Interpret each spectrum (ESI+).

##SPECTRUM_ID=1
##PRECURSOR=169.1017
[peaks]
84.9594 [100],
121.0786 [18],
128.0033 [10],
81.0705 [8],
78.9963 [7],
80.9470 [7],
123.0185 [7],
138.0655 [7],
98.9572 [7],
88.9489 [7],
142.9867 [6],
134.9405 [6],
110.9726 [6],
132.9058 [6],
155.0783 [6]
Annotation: No annotation. tR 104 s.

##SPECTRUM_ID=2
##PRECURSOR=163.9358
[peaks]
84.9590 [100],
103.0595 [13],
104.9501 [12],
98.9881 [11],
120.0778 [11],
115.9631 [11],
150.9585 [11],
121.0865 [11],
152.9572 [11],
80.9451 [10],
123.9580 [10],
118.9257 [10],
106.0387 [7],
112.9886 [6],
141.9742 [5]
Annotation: Likely inorganic or metal-containing ion. Estimated probability 0.65. tR 113 s.

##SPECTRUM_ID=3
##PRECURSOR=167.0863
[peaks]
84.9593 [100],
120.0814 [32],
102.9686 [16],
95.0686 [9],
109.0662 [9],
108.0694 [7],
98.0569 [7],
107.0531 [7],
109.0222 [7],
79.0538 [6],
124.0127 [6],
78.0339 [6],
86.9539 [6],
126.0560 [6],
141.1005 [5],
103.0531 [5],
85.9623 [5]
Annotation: Unknown. tR 155 s.

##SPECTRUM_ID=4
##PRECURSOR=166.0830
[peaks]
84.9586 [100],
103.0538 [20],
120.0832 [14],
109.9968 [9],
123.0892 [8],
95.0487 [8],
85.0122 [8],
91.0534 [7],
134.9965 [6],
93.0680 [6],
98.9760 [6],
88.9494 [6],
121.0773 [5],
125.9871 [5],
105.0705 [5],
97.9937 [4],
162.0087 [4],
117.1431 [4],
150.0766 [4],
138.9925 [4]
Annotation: Unassigned. tR 190 s.

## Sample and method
MS platform: maXis
Study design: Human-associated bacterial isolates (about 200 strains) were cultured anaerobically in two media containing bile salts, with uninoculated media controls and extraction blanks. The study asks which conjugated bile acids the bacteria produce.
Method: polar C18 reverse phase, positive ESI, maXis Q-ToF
Run type: blank
Study: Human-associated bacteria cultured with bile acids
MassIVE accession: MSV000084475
